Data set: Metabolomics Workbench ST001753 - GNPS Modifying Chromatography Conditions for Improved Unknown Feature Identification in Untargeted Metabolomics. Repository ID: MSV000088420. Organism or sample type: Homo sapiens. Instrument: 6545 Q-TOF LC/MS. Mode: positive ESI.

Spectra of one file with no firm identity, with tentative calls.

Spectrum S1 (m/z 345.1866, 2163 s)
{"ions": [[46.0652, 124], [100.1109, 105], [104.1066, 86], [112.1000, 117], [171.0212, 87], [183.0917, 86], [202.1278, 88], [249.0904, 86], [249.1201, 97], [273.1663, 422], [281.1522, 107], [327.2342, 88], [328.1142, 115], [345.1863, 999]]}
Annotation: Small ions: 104.1066 C5H14NO+, 46.0652 C2H8N+. No confident formula. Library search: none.

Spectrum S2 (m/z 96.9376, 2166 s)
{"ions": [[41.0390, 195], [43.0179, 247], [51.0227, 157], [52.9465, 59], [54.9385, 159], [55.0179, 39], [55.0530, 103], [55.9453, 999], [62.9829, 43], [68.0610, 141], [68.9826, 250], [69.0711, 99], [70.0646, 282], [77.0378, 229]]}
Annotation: No confident formula. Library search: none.

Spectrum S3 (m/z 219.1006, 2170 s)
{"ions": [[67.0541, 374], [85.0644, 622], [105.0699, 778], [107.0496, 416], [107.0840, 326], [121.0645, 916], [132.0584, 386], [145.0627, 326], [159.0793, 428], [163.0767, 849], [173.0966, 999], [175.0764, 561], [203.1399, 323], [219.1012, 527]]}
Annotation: Ion formula C13H15O3+; adduct and structure open.

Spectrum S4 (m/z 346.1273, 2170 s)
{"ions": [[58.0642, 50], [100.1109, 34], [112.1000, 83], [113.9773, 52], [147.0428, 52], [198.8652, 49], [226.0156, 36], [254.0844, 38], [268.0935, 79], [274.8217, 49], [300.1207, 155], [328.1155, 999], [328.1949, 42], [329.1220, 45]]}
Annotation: Best ion formula, uncertain: C18H20NO6+.

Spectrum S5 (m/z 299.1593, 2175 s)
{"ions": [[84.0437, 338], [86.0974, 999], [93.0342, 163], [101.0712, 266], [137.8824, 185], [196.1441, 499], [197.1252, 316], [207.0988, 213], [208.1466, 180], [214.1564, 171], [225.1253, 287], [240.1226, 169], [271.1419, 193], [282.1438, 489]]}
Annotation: Small ions: 101.0712 C4H9N2O+, 93.0342 C6H5O+, 84.0437 C4H6NO+. No confident formula. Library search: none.

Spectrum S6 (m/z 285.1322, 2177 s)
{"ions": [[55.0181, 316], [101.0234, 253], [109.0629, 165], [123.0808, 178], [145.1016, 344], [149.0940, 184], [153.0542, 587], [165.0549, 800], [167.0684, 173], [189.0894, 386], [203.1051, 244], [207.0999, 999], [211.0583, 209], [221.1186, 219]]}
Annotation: Best ion formula, uncertain: C14H21O6+.

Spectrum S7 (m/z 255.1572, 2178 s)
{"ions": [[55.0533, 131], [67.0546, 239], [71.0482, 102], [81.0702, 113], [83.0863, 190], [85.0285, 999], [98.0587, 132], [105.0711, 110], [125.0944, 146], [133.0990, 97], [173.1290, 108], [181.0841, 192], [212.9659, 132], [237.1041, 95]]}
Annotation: Best ion formula, uncertain: C14H23O4+. The call may need more than this one scan. Confidence 0.55.
Peak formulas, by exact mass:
- 55.0533: C4H7+
- 67.0546: C5H7+
- 71.0482: C4H7O+
- 81.0702: C6H9+
- 83.0863: C6H11+
- 85.0285: C4H5O2+

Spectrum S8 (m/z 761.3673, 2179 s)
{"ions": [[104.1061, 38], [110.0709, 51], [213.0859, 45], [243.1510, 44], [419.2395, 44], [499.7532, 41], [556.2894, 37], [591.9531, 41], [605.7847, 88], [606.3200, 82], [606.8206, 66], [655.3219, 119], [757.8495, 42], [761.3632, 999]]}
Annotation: Small ions: 110.0709 C5H8N3+, 104.1061 C5H14NO+. No confident formula. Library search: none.

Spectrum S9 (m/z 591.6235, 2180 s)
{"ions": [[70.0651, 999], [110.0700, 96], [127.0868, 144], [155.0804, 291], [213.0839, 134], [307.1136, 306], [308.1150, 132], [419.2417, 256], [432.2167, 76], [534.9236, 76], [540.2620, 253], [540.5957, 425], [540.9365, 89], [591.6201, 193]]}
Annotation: Small ions: 127.0868 C6H11N2O+, 70.0651 C4H8N+. No confident formula. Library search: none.

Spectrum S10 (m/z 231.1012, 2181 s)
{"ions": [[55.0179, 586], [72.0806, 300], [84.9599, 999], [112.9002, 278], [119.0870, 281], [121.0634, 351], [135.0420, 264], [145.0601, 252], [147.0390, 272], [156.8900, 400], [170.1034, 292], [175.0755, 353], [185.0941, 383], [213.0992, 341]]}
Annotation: Best ion formula, uncertain: C14H15O3+. The call may need more than this one scan. Much of the strong signal is not assigned to this ion.

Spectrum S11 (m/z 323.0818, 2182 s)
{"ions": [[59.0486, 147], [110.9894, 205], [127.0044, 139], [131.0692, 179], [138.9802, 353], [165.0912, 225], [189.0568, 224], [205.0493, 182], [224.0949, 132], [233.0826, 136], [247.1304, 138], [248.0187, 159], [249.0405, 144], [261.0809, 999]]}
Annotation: Small ions: 59.0486 C3H7O+. No confident formula. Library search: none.

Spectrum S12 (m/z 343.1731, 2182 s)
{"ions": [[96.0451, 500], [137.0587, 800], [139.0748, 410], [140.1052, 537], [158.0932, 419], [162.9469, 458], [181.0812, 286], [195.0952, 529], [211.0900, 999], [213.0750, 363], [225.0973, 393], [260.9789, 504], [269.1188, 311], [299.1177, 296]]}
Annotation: No confident formula. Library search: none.

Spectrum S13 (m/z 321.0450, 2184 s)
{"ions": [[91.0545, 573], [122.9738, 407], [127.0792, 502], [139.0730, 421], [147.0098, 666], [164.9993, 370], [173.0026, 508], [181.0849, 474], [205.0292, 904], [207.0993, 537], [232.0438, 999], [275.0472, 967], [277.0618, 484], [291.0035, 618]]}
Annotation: Small ions: 91.0545 C7H7+. No confident formula. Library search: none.

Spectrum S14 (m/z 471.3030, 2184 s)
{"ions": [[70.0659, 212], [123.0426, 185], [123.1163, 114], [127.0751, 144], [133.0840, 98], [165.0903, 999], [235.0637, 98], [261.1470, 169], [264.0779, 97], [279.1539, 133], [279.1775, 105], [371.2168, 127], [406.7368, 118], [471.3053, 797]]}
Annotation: Small ions: 123.1163 C9H15+. No confident formula. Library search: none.

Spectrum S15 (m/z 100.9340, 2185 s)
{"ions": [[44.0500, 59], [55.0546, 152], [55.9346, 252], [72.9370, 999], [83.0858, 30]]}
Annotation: No confident formula. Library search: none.

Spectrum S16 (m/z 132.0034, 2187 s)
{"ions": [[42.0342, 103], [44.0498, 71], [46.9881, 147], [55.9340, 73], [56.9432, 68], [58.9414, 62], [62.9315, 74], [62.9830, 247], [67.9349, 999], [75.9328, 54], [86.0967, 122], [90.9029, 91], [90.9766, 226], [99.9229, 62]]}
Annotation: Likely inorganic or metal-containing ion. Confidence 0.80.

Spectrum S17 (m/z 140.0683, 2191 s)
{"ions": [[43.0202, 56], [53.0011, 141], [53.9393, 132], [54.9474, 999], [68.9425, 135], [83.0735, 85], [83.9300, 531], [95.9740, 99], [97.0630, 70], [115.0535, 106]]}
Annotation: Likely inorganic or metal-containing ion. Confidence 0.80.

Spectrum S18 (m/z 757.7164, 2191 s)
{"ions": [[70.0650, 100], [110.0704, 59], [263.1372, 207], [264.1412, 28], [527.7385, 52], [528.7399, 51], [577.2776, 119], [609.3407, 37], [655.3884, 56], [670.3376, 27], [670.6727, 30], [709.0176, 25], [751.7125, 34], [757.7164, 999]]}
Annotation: Small ions: 110.0704 C5H8N3+, 70.0650 C4H8N+. No confident formula. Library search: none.

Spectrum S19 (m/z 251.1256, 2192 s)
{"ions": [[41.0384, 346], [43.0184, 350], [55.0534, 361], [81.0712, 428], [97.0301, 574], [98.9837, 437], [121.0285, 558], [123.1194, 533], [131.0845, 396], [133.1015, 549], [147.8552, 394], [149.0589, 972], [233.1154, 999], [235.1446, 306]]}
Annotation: Neutral losses: H2O to 233.1154. Small ions: 131.0845 C10H11+, 55.0534 C4H7+, 43.0184 C2H3O+, 41.0384 C3H5+. No confident formula. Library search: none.

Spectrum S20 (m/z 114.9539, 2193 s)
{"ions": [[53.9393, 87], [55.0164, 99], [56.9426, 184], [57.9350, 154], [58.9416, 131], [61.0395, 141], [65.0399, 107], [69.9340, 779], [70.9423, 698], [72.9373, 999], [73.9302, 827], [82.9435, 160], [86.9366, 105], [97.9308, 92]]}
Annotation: Likely inorganic or metal-containing ion. Confidence 0.80.

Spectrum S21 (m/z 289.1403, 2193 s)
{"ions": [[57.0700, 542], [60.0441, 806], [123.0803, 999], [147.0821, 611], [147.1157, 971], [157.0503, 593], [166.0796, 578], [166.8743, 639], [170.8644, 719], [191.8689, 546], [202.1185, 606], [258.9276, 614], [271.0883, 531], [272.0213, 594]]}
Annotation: Small ions: 123.0803 C8H11O+, 60.0441 C2H6NO+, 57.0700 C4H9+. No confident formula. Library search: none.

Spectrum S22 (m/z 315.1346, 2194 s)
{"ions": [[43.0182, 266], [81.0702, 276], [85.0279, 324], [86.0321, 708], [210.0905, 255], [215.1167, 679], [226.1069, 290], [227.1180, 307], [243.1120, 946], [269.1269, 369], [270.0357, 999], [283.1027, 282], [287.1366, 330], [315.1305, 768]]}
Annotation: Small ions: 85.0279 C4H5O2+, 81.0702 C6H9+, 43.0182 C2H3O+. No confident formula. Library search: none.

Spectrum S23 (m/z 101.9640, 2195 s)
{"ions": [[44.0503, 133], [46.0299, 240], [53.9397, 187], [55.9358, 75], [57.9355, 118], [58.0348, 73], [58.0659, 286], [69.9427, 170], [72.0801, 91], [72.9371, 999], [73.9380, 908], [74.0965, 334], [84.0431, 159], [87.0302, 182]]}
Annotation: No confident formula. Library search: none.

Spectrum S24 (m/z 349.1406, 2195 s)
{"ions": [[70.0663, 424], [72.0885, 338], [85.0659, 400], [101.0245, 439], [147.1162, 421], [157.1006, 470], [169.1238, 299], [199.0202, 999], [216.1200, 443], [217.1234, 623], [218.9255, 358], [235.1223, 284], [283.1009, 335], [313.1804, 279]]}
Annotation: Small ions: 157.1006 C12H13+, 147.1162 C11H15+. No confident formula. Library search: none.

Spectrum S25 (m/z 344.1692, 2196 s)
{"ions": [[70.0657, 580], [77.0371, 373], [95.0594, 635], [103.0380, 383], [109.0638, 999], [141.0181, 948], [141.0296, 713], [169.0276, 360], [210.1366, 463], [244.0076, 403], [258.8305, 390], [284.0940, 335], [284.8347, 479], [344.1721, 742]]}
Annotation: Small ions: 141.0296 C5H5N2O3+, 103.0380 C4H7O3+, 95.0594 C5H7N2+, 70.0657 C4H8N+. No confident formula. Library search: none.

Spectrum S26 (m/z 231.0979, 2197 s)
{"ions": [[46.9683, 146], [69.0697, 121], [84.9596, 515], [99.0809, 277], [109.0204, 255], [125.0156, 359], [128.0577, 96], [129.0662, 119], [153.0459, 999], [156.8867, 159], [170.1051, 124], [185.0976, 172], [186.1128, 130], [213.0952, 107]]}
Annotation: Small ions: 99.0809 C6H11O+, 69.0697 C5H9+. No confident formula. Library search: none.

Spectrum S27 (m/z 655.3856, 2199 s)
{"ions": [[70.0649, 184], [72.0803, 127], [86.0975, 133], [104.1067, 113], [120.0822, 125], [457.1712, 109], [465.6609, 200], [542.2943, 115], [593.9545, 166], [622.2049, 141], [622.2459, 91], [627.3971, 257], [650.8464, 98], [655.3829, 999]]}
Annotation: Small ions: 104.1067 C5H14NO+, 72.0803 C4H10N+, 70.0649 C4H8N+. No confident formula. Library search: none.

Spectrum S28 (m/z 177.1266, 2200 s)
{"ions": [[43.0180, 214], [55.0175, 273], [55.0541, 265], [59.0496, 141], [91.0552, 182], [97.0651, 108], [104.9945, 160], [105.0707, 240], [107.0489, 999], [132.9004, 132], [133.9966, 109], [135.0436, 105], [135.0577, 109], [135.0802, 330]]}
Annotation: Likely formula C12H16O ([M+H]+, ion C12H17O+). Confidence 0.71.
Peak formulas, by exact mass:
- 43.0180: C2H3O+
- 55.0175: C3H3O+
- 55.0541: C4H7+
- 59.0496: C3H7O+
- 97.0651: C6H9O+
- 105.0707: C8H9+
- 107.0489: C7H7O+
- 135.0802: C9H11O+

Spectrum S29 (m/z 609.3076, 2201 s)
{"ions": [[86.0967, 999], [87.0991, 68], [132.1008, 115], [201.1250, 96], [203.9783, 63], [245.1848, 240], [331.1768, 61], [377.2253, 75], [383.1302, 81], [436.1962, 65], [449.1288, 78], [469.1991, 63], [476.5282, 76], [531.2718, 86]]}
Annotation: Small ions: 86.0967 C5H12N+. No confident formula. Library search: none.
